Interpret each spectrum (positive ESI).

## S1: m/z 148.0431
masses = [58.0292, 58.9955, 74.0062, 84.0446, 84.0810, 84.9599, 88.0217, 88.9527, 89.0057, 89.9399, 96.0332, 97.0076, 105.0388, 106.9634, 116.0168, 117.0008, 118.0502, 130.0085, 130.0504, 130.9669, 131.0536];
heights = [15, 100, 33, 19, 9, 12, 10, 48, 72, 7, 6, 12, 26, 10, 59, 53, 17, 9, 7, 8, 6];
assignment = ["C2H4NO+ (C3H6OS lost)", "C2H3S+ (C3H7NO2 lost)", "C2H4NS+ (C3H6O2 lost)", "C4H6NO+ (CH4OS lost)", "C5H10N+ (O2S lost)", "", "C3H6NS+ (C2H4O2 lost)", "", "C3H5OS+ (C2H5NO lost)", "", "", "", "", "", "C4H6NOS+ (CH4O lost)", "C4H5O2S+ (CH5N lost)", "", "", "", "", ""]
Assignment: Tentative composition C5H10NO2S+. The call may need more than this one scan. Estimated probability 0.67. RT = 0.9 min

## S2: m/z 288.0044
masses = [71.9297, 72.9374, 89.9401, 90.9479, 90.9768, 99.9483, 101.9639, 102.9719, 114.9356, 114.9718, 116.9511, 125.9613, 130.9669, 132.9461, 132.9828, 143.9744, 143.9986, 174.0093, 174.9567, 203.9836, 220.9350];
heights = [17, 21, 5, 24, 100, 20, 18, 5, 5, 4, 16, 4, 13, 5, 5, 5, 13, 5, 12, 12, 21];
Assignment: Reads as inorganic or metal-containing ion. Estimated probability 0.80. RT = 0.9 min

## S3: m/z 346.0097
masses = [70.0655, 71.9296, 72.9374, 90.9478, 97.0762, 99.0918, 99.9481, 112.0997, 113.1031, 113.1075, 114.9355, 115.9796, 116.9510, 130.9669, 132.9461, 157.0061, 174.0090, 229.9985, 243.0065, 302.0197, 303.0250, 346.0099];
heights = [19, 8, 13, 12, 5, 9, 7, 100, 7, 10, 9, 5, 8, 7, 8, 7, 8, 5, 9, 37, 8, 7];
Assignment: Probably not a sample metabolite as such: iron adduct ion, FeC10H14N2O8+. Estimated probability 0.67. RT = 0.9 min

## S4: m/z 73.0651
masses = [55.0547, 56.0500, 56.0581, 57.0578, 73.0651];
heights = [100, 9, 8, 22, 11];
assignment = ["C4H7+ (H2O lost)", "", "", "", "C4H9O+ precursor"]
Assignment: The ion is C4H9O+. Possibly formed in the source. Estimated probability 0.99. RT = 0.9 min

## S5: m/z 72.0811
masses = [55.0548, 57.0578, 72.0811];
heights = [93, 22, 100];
assignment = ["C4H7+ (NH3 lost)", "", "C4H10N+ precursor"]
Assignment: The ion is C4H10N+. Estimated probability 1.00. RT = 0.9 min

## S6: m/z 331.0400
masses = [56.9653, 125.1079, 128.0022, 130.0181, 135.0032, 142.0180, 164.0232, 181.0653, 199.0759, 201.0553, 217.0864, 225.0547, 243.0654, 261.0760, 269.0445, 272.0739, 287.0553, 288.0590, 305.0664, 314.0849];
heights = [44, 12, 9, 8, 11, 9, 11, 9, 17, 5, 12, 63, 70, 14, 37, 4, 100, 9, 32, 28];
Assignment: Probably not a sample metabolite as such: calcium adduct ion, CaC11H17NO6S+. Estimated probability 0.60. RT = 0.9 min

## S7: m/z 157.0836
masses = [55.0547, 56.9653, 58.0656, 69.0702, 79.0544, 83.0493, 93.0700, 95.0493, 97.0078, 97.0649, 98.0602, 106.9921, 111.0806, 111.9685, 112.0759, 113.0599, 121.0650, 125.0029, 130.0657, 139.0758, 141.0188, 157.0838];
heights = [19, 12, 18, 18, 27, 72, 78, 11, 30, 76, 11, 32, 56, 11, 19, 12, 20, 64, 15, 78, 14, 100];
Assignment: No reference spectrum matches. Formula: undetermined. Low-mass fragments fit 113.0599 C6H9O2+, 112.0759 C6H10NO+, 98.0602 C5H8NO+, 83.0493 C5H7O+. RT = 1.0 min

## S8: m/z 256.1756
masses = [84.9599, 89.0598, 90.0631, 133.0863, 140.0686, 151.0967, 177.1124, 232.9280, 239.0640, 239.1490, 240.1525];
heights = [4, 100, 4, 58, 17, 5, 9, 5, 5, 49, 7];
assignment = ["", "C4H9O2+ (*CCOCCO)", "", "C6H13O3+ (*CCOCCOCCO)", "", "C6H15O4+ (*OCCOCCOCCO)", "C8H17O4+ (*CCOCCOCCOCCO)", "", "", "C10H23O6+ (NH3 lost)", ""]
Assignment: [M+NH4]+ of C10H22O6, probably pentaethylene glycol, OCCOCCOCCOCCOCCO. Estimated probability 0.90. RT = 1.0 min.
Chance of each structure for C10H22O6 [M+NH4]+: pentaethylene glycol, OCCOCCOCCOCCOCCO 0.90 | not listed 0.10

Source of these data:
Sample origin: Mus musculus
MS platform: Q Exactive
Material: blood plasma
Time: 10 weeks
Title: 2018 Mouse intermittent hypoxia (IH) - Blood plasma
